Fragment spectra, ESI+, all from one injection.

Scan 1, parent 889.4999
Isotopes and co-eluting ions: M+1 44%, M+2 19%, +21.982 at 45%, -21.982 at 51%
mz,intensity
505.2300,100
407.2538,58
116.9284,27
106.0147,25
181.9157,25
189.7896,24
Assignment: Ion formula probably C50H75NaO10P+. This ion alone may not settle the call. Retention time: 9.9 min.
Peaks:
- 505.2300 C25H39NaO7P+

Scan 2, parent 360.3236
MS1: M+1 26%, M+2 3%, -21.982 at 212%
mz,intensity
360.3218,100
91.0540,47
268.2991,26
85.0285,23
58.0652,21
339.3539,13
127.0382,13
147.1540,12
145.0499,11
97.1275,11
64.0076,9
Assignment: Small ions: 91.0540 C7H7+, 85.0285 C4H5O2+, 58.0652 C3H8N+. Often a marker: 91.0540 (benzyl or tropylium); isomers are possible. Retention time: 9.9 min.

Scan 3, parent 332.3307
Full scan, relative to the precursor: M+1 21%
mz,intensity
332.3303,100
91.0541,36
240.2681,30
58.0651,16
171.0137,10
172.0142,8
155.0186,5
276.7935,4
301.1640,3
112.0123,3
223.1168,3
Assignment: [M]+ of C23H42N; a weak lead is Benzyl-dimethyl-tetradecylammonium, CCCCCCCCCCCCCC[N+](C)(C)Cc1ccccc1 or something close to it. Retention time: 9.9 min.
Peaks:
- 58.0651 C3H8N+
- 91.0541 C7H7+
- 240.2681 C16H34N+
- 332.3303 precursor
Possible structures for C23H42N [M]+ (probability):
- Benzyl-dimethyl-tetradecylammonium, CCCCCCCCCCCCCC[N+](C)(C)Cc1ccccc1, p=0.60
- none of these, p=0.40

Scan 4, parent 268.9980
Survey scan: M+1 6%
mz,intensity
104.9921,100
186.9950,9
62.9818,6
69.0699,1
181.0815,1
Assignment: Probably not a sample metabolite as such: salt cluster ion, C6H9O6Na4+. Retention time: 10.0 min.

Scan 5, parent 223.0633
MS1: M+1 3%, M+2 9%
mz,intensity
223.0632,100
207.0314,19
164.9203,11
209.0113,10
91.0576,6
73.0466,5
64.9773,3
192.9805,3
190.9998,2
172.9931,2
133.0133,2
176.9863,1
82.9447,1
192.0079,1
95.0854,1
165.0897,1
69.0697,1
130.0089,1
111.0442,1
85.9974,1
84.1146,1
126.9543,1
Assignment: Likely siloxane background ion. Retention time: 10.0 min.

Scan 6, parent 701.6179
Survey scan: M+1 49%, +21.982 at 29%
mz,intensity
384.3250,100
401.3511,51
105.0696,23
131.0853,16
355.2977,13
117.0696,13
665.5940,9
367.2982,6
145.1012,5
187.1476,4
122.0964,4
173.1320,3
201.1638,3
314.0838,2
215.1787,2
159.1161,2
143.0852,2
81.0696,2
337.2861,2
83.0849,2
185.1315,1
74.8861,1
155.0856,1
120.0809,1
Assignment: Ion formula probably C44H81N2O4+. Class: Fatty Acyls. Retention time: 10.0 min.
Peaks:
- 105.0696 C8H9+
- 117.0696 C9H9+
- 131.0853 C10H11+
- 145.1012 C11H13+
- 355.2977 C25H39O+
- 367.2982 C26H39O+
- 384.3250 C26H42NO+
- 401.3511 C26H45N2O+
- 665.5940 C44H77N2O2+
Possible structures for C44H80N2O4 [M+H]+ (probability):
- CCCCCCC(O)CCCCCCCCCCC(=O)NCc1cccc(CNC(=O)CCCCCCCCCCC(O)CCCCCC)c1, p=0.33
- none of these, p=0.67

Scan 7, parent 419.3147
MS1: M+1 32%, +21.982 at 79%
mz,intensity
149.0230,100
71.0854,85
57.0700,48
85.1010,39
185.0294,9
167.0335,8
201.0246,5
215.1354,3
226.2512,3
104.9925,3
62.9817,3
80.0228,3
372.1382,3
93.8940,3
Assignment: Ion C26H43O4+, likely [M+H]+ of C26H42O4; structure open. Class: Benzene and substituted derivatives. Retention time: 10.1 min.
Peaks:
- 57.0700 C4H9+
- 71.0854 C5H11+
- 85.1010 C6H13+
- 149.0230 C8H5O3+
- 167.0335 C8H7O4+
Possible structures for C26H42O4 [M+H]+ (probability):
- Diisononyl phthalate, CC(C)CCCCCCOC(=O)c1ccccc1C(=O)OCCCCCCC(C)C, p=0.30
- Bis(3,5,5-trimethylhexyl) phthalate, CC(CCOC(=O)c1ccccc1C(=O)OCCC(C)CC(C)(C)C)CC(C)(C)C, p=0.05
- bis(2,4-dimethylheptyl) benzene-1,2-dicarboxylate, CCCC(C)CC(C)COC(=O)c1ccccc1C(=O)OCC(C)CC(C)CCC, p=0.03
- none of these, p=0.62

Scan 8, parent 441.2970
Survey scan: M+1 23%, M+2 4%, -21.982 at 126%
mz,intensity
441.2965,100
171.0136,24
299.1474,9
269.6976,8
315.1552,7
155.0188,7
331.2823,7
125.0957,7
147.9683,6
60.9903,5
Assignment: The ion is C26H42NaO4+. This ion alone may not settle the call. Retention time: 10.1 min.

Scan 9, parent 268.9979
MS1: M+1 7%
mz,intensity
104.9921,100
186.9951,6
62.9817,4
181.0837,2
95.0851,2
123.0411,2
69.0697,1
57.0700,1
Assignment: Probably not a sample metabolite as such: salt cluster ion, C6H9O6Na4+. Retention time: 10.1 min.

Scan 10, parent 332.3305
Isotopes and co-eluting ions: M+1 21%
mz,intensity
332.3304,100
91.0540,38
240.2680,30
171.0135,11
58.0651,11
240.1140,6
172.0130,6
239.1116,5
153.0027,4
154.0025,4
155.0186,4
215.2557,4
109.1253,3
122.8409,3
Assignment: [M]+ of C23H42N; a weak lead is Benzyl-dimethyl-tetradecylammonium, CCCCCCCCCCCCCC[N+](C)(C)Cc1ccccc1 or something close to it. Retention time: 10.1 min.
Peaks:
- 58.0651 C3H8N+
- 91.0540 C7H7+
- 240.2680 C16H34N+
- 332.3304 precursor
Possible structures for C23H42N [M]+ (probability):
- Benzyl-dimethyl-tetradecylammonium, CCCCCCCCCCCCCC[N+](C)(C)Cc1ccccc1, p=0.61
- none of these, p=0.39

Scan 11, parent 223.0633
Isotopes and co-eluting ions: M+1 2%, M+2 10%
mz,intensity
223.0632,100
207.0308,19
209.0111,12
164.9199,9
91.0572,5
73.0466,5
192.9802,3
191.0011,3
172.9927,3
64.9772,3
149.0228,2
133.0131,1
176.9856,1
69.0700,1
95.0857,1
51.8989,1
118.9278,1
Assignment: Likely siloxane background ion. Retention time: 10.1 min.

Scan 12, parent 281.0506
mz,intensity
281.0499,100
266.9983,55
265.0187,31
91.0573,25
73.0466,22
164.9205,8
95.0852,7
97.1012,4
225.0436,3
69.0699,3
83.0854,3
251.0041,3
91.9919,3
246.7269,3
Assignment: Likely siloxane background ion. Retention time: 10.1 min.

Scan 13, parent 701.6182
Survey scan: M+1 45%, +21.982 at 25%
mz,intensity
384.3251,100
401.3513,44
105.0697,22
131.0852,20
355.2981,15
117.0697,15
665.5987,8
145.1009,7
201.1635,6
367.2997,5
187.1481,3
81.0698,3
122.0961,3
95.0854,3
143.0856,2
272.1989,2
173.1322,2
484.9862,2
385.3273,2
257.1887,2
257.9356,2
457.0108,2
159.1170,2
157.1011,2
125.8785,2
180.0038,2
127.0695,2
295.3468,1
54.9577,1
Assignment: Ion formula probably C44H81N2O4+. Retention time: 10.1 min.
Peaks:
- 105.0697 C8H9+
- 117.0697 C9H9+
- 131.0852 C10H11+
- 145.1009 C11H13+
- 201.1635 C15H21+
- 355.2981 C25H39O+
- 367.2997 C26H39O+
- 384.3251 C26H42NO+
- 401.3513 C26H45N2O+
- 665.5987 C44H77N2O2+
Possible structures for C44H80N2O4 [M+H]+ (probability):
- CCCCCCC(O)CCCCCCCCCCC(=O)NCc1cccc(CNC(=O)CCCCCCCCCCC(O)CCCCCC)c1, p=0.33
- none of these, p=0.67

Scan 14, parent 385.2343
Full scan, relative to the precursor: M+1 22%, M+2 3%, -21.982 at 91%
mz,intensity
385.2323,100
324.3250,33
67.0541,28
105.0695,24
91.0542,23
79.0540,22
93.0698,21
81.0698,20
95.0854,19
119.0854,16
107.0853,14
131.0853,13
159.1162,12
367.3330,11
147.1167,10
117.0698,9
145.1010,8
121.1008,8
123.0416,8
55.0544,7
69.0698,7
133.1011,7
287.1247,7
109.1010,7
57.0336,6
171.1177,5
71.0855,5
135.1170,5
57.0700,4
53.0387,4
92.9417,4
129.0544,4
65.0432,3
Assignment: Ion C22H34NaO4+, likely [M+Na]+ of C22H34O4; structure open. Retention time: 10.1 min.
Peaks:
- 53.0387 C4H5+
- 55.0544 C4H7+
- 57.0336 C3H5O+
- 57.0700 C4H9+
- 67.0541 C5H7+
- 69.0698 C5H9+
- 71.0855 C5H11+
- 79.0540 C6H7+
- 81.0698 C6H9+
- 91.0542 C7H7+
- 93.0698 C7H9+
- 95.0854 C7H11+
- 105.0695 C8H9+
- 107.0853 C8H11+
- 109.1010 C8H13+
- 117.0698 C9H9+
- 119.0854 C9H11+
- 121.1008 C9H13+
- 123.0416 C5H8NaO2+
- 129.0544 C6H9O3+
- 131.0853 C10H11+
- 133.1011 C10H13+
- 135.1170 C10H15+
- 145.1010 C11H13+
- 147.1167 C11H15+
- 159.1162 C12H15+
- 287.1247 C15H20NaO4+
- 385.2323 precursor

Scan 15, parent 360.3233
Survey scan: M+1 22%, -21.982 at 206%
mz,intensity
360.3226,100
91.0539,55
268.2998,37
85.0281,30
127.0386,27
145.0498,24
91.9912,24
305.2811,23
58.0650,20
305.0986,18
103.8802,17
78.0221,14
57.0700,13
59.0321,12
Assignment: Small ions: 127.0386 C6H7O3+, 91.0539 C7H7+, 85.0281 C4H5O2+, 58.0650 C3H8N+, 57.0700 C4H9+. Often a marker: 91.0539 (benzyl or tropylium); isomers are possible. Retention time: 10.2 min.

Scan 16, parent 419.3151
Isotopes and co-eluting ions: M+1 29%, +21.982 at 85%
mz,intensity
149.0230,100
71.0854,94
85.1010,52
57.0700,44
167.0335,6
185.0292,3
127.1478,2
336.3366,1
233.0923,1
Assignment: Ion C26H43O4+, likely [M+H]+ of C26H42O4; structure open. Retention time: 10.2 min.
Peaks:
- 57.0700 C4H9+
- 71.0854 C5H11+
- 85.1010 C6H13+
- 149.0230 C8H5O3+
- 167.0335 C8H7O4+
Possible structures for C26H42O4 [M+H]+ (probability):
- Diisononyl phthalate, CC(C)CCCCCCOC(=O)c1ccccc1C(=O)OCCCCCCC(C)C, p=0.30
- Bis(3,5,5-trimethylhexyl) phthalate, CC(CCOC(=O)c1ccccc1C(=O)OCCC(C)CC(C)(C)C)CC(C)(C)C, p=0.05
- bis(2,4-dimethylheptyl) benzene-1,2-dicarboxylate, CCCC(C)CC(C)COC(=O)c1ccccc1C(=O)OCC(C)CC(C)CCC, p=0.03
- none of these, p=0.62

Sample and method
Source: Homo sapiens
Instrument: Thermo Q Exactive Orbitrap
Preparation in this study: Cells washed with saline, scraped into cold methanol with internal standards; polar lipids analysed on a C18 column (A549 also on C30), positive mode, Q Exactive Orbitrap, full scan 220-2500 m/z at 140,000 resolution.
Material: lung cancer cells
Method: reversed phase C18, positive mode
Strain: A549
Time: 24 hours
Genotype: wild type
Study: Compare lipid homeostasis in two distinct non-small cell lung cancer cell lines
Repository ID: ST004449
